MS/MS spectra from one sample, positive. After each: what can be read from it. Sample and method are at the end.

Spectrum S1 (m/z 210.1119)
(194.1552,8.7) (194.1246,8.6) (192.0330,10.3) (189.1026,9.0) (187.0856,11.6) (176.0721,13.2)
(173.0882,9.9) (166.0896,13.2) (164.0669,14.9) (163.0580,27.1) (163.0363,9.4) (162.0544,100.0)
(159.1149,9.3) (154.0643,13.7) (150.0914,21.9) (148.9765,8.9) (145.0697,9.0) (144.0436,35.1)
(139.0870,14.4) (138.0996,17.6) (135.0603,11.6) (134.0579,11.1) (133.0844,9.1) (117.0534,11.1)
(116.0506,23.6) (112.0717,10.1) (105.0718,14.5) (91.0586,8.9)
Ion formula C11H16NO3+; adduct and structure open. tR 2.2 min.

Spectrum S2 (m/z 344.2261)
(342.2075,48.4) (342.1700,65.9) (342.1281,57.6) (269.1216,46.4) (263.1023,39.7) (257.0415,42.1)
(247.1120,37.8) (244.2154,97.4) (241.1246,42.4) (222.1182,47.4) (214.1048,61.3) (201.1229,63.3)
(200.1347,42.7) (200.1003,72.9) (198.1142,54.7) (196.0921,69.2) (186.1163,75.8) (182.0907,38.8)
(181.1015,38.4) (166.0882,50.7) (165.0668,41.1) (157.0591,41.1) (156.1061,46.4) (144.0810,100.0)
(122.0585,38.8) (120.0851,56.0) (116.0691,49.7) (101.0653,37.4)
Ion formula probably C14H34NO8+. A better scan would help confirm this. Much of the strong signal is not assigned to this ion. tR 2.2 min.

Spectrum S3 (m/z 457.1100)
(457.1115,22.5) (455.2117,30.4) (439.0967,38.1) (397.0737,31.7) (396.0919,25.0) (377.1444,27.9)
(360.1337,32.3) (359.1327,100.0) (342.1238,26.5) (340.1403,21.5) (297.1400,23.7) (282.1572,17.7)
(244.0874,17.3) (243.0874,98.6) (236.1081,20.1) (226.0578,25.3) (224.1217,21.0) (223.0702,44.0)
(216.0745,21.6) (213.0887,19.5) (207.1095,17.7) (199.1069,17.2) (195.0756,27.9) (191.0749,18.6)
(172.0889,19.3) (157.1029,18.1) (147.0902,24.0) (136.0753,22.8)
Ion formula C17H22N4O9P+; adduct and structure open. tR 2.0 min.

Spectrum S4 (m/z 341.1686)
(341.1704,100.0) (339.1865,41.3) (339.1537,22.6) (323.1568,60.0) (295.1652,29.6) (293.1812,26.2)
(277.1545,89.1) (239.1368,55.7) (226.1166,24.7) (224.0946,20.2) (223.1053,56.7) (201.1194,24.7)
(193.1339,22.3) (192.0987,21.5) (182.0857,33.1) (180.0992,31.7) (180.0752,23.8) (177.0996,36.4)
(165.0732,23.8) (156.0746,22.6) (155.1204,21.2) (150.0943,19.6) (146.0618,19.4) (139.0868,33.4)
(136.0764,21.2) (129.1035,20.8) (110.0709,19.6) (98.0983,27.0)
C16H25N2O6+; most likely C16H24N2O6 as [M+H]+. No structure assigned. A better scan would help confirm this. Estimated probability 0.78. tR 2.2 min.
Peaks:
- 136.0764: C8H10NO+
- 139.0868: C7H11N2O+
- 193.1339: C11H17N2O+ loss of C5H8O5
- 224.0946: C14H12N2O+•
- 277.1545: C15H21N2O3+ loss of CH2O2 + H2O
- 295.1652: C15H23N2O4+ loss of CH2O2
- 341.1704: C16H25N2O6+ (precursor)

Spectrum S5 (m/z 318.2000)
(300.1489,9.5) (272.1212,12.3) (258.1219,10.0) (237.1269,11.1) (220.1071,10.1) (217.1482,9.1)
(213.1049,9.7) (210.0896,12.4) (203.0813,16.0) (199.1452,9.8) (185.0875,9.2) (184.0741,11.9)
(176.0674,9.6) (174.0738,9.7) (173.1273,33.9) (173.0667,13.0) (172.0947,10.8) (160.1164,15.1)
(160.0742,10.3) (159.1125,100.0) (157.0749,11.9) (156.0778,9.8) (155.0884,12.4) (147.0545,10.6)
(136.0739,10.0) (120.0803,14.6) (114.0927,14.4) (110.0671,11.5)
Low-mass fragments fit 120.0803 C8H10N+. Formula: undetermined. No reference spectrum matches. tR 2.1 min.

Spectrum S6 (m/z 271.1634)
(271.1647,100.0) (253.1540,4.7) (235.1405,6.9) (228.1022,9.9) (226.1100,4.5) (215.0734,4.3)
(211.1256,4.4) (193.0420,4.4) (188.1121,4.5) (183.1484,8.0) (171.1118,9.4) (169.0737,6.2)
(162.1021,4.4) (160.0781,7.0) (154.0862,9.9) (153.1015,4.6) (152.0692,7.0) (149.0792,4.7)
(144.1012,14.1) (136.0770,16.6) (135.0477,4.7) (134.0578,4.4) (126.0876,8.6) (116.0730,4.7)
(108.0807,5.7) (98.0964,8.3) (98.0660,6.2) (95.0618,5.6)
Neutral losses: H2O to 253.1540. Low-mass fragments fit 162.1021 C9H12N3+, 154.0862 C8H12NO2+, 108.0807 C7H10N+, 98.0964 C6H12N+. Formula: undetermined. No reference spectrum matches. tR 2.2 min.

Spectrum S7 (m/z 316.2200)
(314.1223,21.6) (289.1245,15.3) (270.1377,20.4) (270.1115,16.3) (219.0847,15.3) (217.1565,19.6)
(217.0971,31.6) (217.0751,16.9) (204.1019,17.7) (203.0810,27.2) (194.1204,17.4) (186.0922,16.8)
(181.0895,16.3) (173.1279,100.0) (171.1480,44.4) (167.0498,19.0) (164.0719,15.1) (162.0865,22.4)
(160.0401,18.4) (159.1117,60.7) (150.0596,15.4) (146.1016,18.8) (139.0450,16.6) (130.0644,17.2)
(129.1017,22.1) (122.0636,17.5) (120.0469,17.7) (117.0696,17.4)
Formula: undetermined. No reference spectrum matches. tR 2.0 min.

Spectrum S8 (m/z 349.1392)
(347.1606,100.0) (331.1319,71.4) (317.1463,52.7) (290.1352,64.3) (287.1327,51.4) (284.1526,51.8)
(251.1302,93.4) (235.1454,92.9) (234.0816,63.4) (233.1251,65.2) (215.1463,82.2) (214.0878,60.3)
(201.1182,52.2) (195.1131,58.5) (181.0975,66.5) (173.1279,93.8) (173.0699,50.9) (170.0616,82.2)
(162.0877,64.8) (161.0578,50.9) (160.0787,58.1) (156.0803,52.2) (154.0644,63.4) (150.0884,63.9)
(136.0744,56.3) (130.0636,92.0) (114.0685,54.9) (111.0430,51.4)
Ion formula probably C20H22NaO4+. This ion alone may not settle the call. Much of the strong signal is not assigned to this ion. tR 2.1 min.

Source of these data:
Species: Homo sapiens
MS platform: maXis
Material: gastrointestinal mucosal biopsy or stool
Method: aqueous extract, maXis
Data set: Human dataset
Accession: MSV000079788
